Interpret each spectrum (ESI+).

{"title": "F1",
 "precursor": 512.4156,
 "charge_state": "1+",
 "peakList": [[495.3933, 72, "C26H55O8+ loss of NH3"], [327.2010, 129, "C14H31O8+"], [257.2473, 49, "C16H33O2+"], [177.1123, 157, "C8H17O4+"], [133.0860, 567, "C6H13O3+"], [117.0910, 58, "C6H13O2+"], [111.1169, 33], [99.1168, 37], [97.1012, 38], [90.0633, 32], [89.0598, 999, "C4H9O2+"], [87.0443, 35], [85.1014, 168, "C6H13+"], [73.0651, 54, "C4H9O+"], [71.0859, 235, "C5H11+"], [59.0497, 68, "C3H7O+"], [57.0704, 231, "C4H9+"]]}
Call: Tentatively Dodecylheptaglycol, CCCCCCCCCCCCOCCOCCOCCOCCOCCOCCOCCO or a related isomer (C26H54O8, [M+NH4]+). Likely class: Organooxygen compounds. Confidence 0.53. Eluted at 5.5 min.
Candidates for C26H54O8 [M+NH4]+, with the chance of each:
  Dodecylheptaglycol, CCCCCCCCCCCCOCCOCCOCCOCCOCCOCCOCCO: 53%
  not listed: 47%

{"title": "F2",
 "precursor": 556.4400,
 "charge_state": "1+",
 "peakList": [[511.2448, 40], [371.2279, 50, "C16H35O9+"], [267.1556, 44], [257.2465, 35], [221.1386, 37], [177.1123, 142, "C8H17O4+"], [133.0859, 540, "C6H13O3+"], [117.0910, 45, "C6H13O2+"], [97.1012, 49, "C7H13+"], [95.0854, 38], [89.0598, 999, "C4H9O2+"], [87.0443, 46, "C4H7O2+"], [85.1010, 175, "C6H13+"], [73.0651, 40, "C4H9O+"], [71.0858, 220, "C5H11+"], [69.0700, 38], [57.0704, 205, "C4H9+"]]}
Call: Likely Octaethylene glycol monododecyl ether, CCCCCCCCCCCCOCCOCCOCCOCCOCCOCCOCCOCCO or a close isomer (C28H58O9, [M+NH4]+). Likely class: Organooxygen compounds. Confidence 0.73. Eluted at 5.5 min.
Candidates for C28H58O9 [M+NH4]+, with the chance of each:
  Octaethylene glycol monododecyl ether, CCCCCCCCCCCCOCCOCCOCCOCCOCCOCCOCCOCCO: 73%
  not listed: 27%

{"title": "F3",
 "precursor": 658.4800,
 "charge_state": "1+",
 "peakList": [[447.3435, 30], [205.1074, 41, "C9H17O5+"], [177.1116, 174, "C8H17O4+"], [133.0858, 500, "C6H13O3+"], [117.0915, 42, "C6H13O2+"], [89.0598, 999, "C4H9O2+"], [87.0440, 32], [85.1013, 263, "C6H13+"], [73.0651, 59, "C4H9O+"], [73.0287, 779, "C3H5O2+"], [71.0859, 340, "C5H11+"], [69.0702, 31], [57.0704, 312, "C4H9+"]]}
Call: Ion formula probably C32H68NO12+. Confidence 0.64. Eluted at 5.5 min.
Candidates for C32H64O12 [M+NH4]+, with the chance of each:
  CCCCCCCCCCOCCOCCOCCOCCOCCOCCOCCOCCOCCOCCC(=O)OC: 5%
  CCCCCCCCCCOCCOCCOCCOCCOCCOCCOCCOCCOCCOCCOC(C)=O: 5%
  not listed: 90%

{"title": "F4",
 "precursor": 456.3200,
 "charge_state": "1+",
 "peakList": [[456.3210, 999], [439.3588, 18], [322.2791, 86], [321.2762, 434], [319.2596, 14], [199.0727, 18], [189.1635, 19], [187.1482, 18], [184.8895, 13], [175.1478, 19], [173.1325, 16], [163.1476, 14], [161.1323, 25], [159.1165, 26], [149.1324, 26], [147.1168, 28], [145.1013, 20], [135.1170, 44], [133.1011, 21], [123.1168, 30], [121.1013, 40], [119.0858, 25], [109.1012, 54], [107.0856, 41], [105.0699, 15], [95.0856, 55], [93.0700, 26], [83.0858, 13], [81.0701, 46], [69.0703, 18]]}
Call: By mass alone: 161.1323 C12H17+, 149.1324 C11H17+, 147.1168 C11H15+, 135.1170 C10H15+, 123.1168 C9H15+, 121.1013 C9H13+, 119.0858 C9H11+, 109.1012 C8H13+, 107.0856 C8H11+, 95.0856 C7H11+, 93.0700 C7H9+, 81.0701 C6H9+. Eluted at 5.5 min.

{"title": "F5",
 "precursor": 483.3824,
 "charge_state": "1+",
 "peakList": [[483.3808, 999, "C30H52NaO3+ (precursor)"], [466.3862, 21], [465.3767, 52], [437.3495, 23], [321.2750, 23], [320.2641, 29], [319.2605, 135, "C19H36NaO2+"], [313.2496, 30, "C20H34NaO+"], [284.1780, 32], [283.1746, 173], [193.1202, 40, "C10H18NaO2+"], [191.1042, 59, "C10H16NaO2+"], [177.1121, 120], [134.0893, 36], [133.0859, 373], [97.1013, 28, "C7H13+"], [90.0632, 48], [89.0598, 674], [85.1013, 143, "C6H13+"], [73.0287, 150, "C3H5O2+"], [71.0858, 185, "C5H11+"], [69.0703, 28, "C5H9+"], [57.0704, 192, "C4H9+"]]}
Call: C30H52NaO3+; most likely C30H52O3 as [M+Na]+. No structure assigned. This scan alone may not settle the call. Confidence 0.76. Eluted at 5.5 min.

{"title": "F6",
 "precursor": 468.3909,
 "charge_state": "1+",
 "peakList": [[451.3582, 159], [379.3141, 55], [347.9573, 34], [313.2728, 55], [310.8018, 31], [283.1755, 187, "C12H27O7+"], [282.2774, 44], [239.1482, 35], [184.8888, 31], [177.1122, 135], [155.0097, 32], [149.1325, 38], [133.0861, 548], [121.1012, 55, "C9H13+"], [109.1013, 116, "C8H13+"], [98.9842, 33], [95.0857, 46, "C7H11+"], [91.9288, 42], [90.9762, 31], [89.0598, 999], [85.1013, 196, "C6H13+"], [83.0855, 39], [81.0700, 57, "C6H9+"], [80.9480, 30], [73.0652, 38], [71.0859, 280, "C5H11+"], [69.0703, 52, "C5H9+"], [57.0704, 246, "C4H9+"]]}
Call: Tentatively Hexaethylene glycol monododecyl ether, CCCCCCCCCCCCOCCOCCOCCOCCOCCOCCO or a related isomer (C24H50O7, [M+NH4]+). Likely class: Organooxygen compounds. Confidence 0.54. Eluted at 5.5 min.
Candidates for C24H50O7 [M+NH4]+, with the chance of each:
  Hexaethylene glycol monododecyl ether, CCCCCCCCCCCCOCCOCCOCCOCCOCCOCCO: 54%
  not listed: 46%

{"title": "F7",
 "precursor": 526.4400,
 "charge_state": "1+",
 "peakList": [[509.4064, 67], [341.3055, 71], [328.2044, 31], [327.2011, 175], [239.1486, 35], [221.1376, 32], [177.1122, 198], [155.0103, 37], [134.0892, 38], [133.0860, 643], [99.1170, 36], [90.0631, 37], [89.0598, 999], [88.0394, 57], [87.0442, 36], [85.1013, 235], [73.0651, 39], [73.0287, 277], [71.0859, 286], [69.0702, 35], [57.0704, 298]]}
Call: By mass alone: 89.0598 C4H9O2+, 88.0394 C3H6NO2+, 85.1013 C6H13+, 73.0287 C3H5O2+, 71.0859 C5H11+, 57.0704 C4H9+. Commonly read as 89.0598 (polyethylene glycol unit), though other structures fit. Eluted at 5.5 min.

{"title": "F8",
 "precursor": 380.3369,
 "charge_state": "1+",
 "peakList": [[365.2992, 47], [364.3141, 68], [363.3142, 312], [196.1262, 53], [195.1228, 564, "C8H19O5+"], [177.1124, 121], [151.0967, 69, "C6H15O4+"], [145.0429, 229], [133.0860, 436], [129.0480, 204], [109.1013, 54, "C8H13+"], [107.0703, 78, "C4H11O3+"], [97.1017, 42, "C7H13+"], [95.0855, 68, "C7H11+"], [89.0598, 999], [85.1013, 179, "C6H13+"], [71.0859, 260, "C5H11+"], [57.0704, 262, "C4H9+"]]}
Call: Likely 3,6,9,12-Tetraoxatetracosan-1-ol, CCCCCCCCCCCCOCCOCCOCCOCCO or a close isomer (C20H42O5, [M+NH4]+). Likely class: Organooxygen compounds. This scan alone may not settle the call. Confidence 0.77. Eluted at 5.5 min.
Candidates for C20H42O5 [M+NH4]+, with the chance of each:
  3,6,9,12-Tetraoxatetracosan-1-ol, CCCCCCCCCCCCOCCOCCOCCOCCO: 77%
  2-[2-[2-[2-(3-methylundecoxy)ethoxy]ethoxy]ethoxy]ethanol, CCCCCCCCC(C)CCOCCOCCOCCOCCO: 5%
  not listed: 18%

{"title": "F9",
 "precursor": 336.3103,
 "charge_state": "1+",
 "peakList": [[320.2868, 49], [319.2847, 124, "C18H39O4+ loss of NH3"], [152.1000, 42], [151.0966, 812, "C6H15O4+"], [133.0860, 205], [109.1014, 51, "C8H13+"], [107.0703, 37], [97.1013, 45, "C7H13+"], [95.0858, 74, "C7H11+"], [90.9765, 43], [89.0598, 999], [85.1014, 197, "C6H13+"], [83.0855, 42, "C6H11+"], [81.0701, 54, "C6H9+"], [71.0859, 250, "C5H11+"], [69.0703, 49, "C5H9+"], [69.0451, 40], [57.0704, 307, "C4H9+"]]}
Call: Likely Triethylene Glycol Monododecyl Ether, CCCCCCCCCCCCOCCOCCOCCO or a close isomer (C18H38O4, [M+NH4]+). Likely class: Organooxygen compounds. Confidence 0.79. Eluted at 5.5 min.
Candidates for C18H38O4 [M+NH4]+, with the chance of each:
  Triethylene Glycol Monododecyl Ether, CCCCCCCCCCCCOCCOCCOCCO: 79%
  2-[2-[2-(10-methylundecoxy)ethoxy]ethoxy]ethanol, CC(C)CCCCCCCCCOCCOCCOCCO: 3%
  not listed: 18%

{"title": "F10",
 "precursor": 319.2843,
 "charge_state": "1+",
 "peakList": [[252.9438, 43], [184.8889, 503], [151.0968, 312, "C6H15O4+"], [133.0860, 78], [128.0922, 40], [123.1173, 37], [107.0703, 45, "C4H11O3+"], [91.0539, 35], [89.0598, 999], [85.1012, 198, "C6H13+"], [82.9454, 46], [81.0701, 140, "C6H9+"], [71.0858, 240, "C5H11+"], [64.9776, 32], [58.9924, 32], [57.0704, 401, "C4H9+"]]}
Call: Likely Triethylene Glycol Monododecyl Ether, CCCCCCCCCCCCOCCOCCOCCO or a close isomer (C18H38O4, [M+H]+). Likely class: Organooxygen compounds. Confidence 0.75. Eluted at 5.5 min.
Candidates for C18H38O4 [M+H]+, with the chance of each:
  Triethylene Glycol Monododecyl Ether, CCCCCCCCCCCCOCCOCCOCCO: 75%
  not listed: 25%

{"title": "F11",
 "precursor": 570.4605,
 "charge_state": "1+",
 "peakList": [[371.2280, 130, "C16H35O9+"], [177.1123, 166, "C8H17O4+"], [134.0891, 32], [133.0860, 556, "C6H13O3+"], [117.0910, 33], [90.0633, 43], [89.0598, 999, "C4H9O2+"], [87.0442, 42, "C4H7O2+"], [85.1013, 144, "C6H13+"], [73.0650, 40, "C4H9O+"], [73.0287, 112, "C3H5O2+"], [71.0859, 189, "C5H11+"], [57.0704, 195, "C4H9+"]]}
Call: Tentatively CCCCCCCCCCCCCOCCOCCOCCOCCOCCOCCOCCOCCO or a related isomer (C29H60O9, [M+NH4]+). Likely class: Organooxygen compounds. Confidence 0.54. Eluted at 5.5 min.
Candidates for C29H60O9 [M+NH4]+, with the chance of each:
  CCCCCCCCCCCCCOCCOCCOCCOCCOCCOCCOCCOCCO: 54%
  CC(C)CCCCCCCCCCOCCOCCOCCOCCOCCOCCOCCOCCO: 5%
  CCCCCCCCCCCC(C)OCCOCCOCCOCCOCCOCCOCCOCCO: 4%
  not listed: 37%

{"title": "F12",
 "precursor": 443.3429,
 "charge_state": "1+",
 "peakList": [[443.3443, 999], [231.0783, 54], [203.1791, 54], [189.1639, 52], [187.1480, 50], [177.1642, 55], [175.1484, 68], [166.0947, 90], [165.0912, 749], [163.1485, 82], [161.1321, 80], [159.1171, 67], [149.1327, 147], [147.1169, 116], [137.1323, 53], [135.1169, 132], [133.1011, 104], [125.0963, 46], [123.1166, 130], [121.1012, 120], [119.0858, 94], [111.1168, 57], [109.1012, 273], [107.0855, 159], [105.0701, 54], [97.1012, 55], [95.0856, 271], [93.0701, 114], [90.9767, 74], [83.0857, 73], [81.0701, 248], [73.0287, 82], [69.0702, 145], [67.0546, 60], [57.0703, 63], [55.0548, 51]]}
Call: By mass alone: 163.1485 C12H19+, 159.1171 C12H15+, 149.1327 C11H17+, 147.1169 C11H15+, 137.1323 C10H17+, 135.1169 C10H15+, 133.1011 C10H13+, 123.1166 C9H15+, 121.1012 C9H13+, 119.0858 C9H11+, 111.1168 C8H15+, 109.1012 C8H13+, 107.0855 C8H11+, 105.0701 C8H9+, 97.1012 C7H13+, 95.0856 C7H11+, 93.0701 C7H9+, 83.0857 C6H11+, 81.0701 C6H9+, 73.0287 C3H5O2+, 69.0702 C5H9+, 67.0546 C5H7+, 57.0703 C4H9+, 55.0548 C4H7+. Eluted at 5.5 min.

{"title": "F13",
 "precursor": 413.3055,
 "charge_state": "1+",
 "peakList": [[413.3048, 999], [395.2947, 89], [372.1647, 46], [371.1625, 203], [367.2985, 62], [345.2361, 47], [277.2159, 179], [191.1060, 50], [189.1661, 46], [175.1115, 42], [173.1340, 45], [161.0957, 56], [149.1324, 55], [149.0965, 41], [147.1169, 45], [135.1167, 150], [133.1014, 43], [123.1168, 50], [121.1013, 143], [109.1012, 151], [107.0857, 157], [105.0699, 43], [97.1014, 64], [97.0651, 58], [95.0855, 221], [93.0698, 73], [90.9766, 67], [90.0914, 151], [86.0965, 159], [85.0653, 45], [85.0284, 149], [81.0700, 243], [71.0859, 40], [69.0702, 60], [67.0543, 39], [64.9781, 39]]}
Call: Mass differences fit H2O to 395.2947, CH2O2 to 367.2985. By mass alone: 149.1324 C11H17+, 147.1169 C11H15+, 135.1167 C10H15+, 133.1014 C10H13+, 123.1168 C9H15+, 121.1013 C9H13+, 109.1012 C8H13+, 107.0857 C8H11+, 105.0699 C8H9+, 97.1014 C7H13+, 95.0855 C7H11+, 93.0698 C7H9+, 90.0914 C4H12NO+, 86.0965 C5H12N+, 85.0284 C4H5O2+, 81.0700 C6H9+, 71.0859 C5H11+, 69.0702 C5H9+, 67.0543 C5H7+. Commonly read as 86.0965 (leucine or isoleucine immonium), though other structures fit. Eluted at 5.5 min.

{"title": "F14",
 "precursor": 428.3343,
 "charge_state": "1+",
 "peakList": [[411.3634, 81], [336.3275, 86, "C22H42NO+ loss of C2H4O4"], [319.2978, 301, "C22H39O+"], [306.2781, 421, "C20H36NO+"], [264.2681, 999, "C18H34N+"], [189.1642, 87, "C14H21+"], [188.0710, 168], [175.1485, 76, "C13H19+"], [175.1114, 77, "C12H15O+"], [165.0914, 709, "C10H13O2+"], [163.1483, 160, "C12H19+"], [161.1323, 79, "C12H17+"], [151.1487, 79, "C11H19+"], [151.0756, 146, "C9H11O2+"], [149.1329, 280, "C11H17+"], [147.1169, 155, "C11H15+"], [137.1327, 146, "C10H17+"], [135.1170, 308, "C10H15+"], [133.1014, 146, "C10H13+"], [123.1167, 276, "C9H15+"], [121.1012, 338, "C9H13+"], [119.0856, 85, "C9H11+"], [111.1168, 168, "C8H15+"], [109.1013, 562, "C8H13+"], [107.0856, 224, "C8H11+"], [105.0699, 85, "C8H9+"], [97.1014, 275, "C7H13+"], [97.0651, 82, "C6H9O+"], [95.0855, 695, "C7H11+"], [93.0699, 155, "C7H9+"], [83.0857, 313, "C6H11+"], [81.0700, 549, "C6H9+"], [71.0860, 144, "C5H11+"], [69.0702, 355, "C5H9+"], [67.0547, 220, "C5H7+"], [57.0705, 179, "C4H9+"]]}
Call: Ion formula C24H46NO5+; adduct and structure open. This scan alone may not settle the call. Confidence 0.90. Eluted at 5.5 min.

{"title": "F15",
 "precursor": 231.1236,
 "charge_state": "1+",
 "peakList": [[231.1233, 862, "C12H15N4O+ (precursor)"], [190.0966, 143, "C10H12N3O+ loss of C2H3N"], [189.1134, 99, "C10H13N4+ loss of C2H2O"], [184.8881, 69], [173.0309, 95], [165.9621, 39], [162.9974, 58], [150.0663, 999, "C7H8N3O+ loss of C5H7N"], [149.0816, 30], [149.0713, 161, "C8H9N2O+ loss of C4H6N2"], [148.0868, 441, "C8H10N3+ loss of C4H5NO"], [130.0248, 130], [124.0868, 54, "C6H10N3+"], [107.0604, 202, "C6H7N2+"], [83.0605, 501, "C4H7N2+"]]}
Call: C12H15N4O+; most likely C12H14N4O as [M+H]+. No structure assigned. This scan alone may not settle the call. Confidence 0.84. Eluted at 5.5 min.

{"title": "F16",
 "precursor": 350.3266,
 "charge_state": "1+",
 "peakList": [[333.3005, 61, "C19H41O4+ loss of NH3"], [152.1000, 63], [151.0966, 999, "C6H15O4+"], [133.0859, 184], [107.0703, 64, "C4H11O3+"], [90.0631, 36], [89.0598, 857], [85.1013, 246, "C6H13+"], [73.0287, 179, "C3H5O2+"], [71.0859, 345, "C5H11+"], [57.0704, 390, "C4H9+"]]}
Call: Tentatively 2-[2-(2-tridecoxyethoxy)ethoxy]ethanol, CCCCCCCCCCCCCOCCOCCOCCO or a related isomer (C19H40O4, [M+NH4]+). Likely class: Organooxygen compounds. Confidence 0.59. Eluted at 5.5 min.
Candidates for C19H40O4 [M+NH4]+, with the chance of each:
  2-[2-(2-tridecoxyethoxy)ethoxy]ethanol, CCCCCCCCCCCCCOCCOCCOCCO: 59%
  2-[2-[2-(11-methyldodecoxy)ethoxy]ethoxy]ethanol, CC(C)CCCCCCCCCCOCCOCCOCCO: 7%
  not listed: 34%

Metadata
Source: Mus musculus
Mass spectrometer: Q Exactive
Preparation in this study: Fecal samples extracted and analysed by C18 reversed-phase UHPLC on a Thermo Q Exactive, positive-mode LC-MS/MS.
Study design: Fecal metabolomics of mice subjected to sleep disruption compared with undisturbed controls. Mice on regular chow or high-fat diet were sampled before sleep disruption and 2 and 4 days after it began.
Run details: latitude and longitude as deposited: 42.06 N, 87.67 W; method: C18 RP UHPLC, Q Exactive, positive mode; time: day 4 of sleep disruption; strain: C57BL/6N; medium: high-fat diet; treatment: control (no sleep disruption); material: feces
Project: ONR MouseStudy
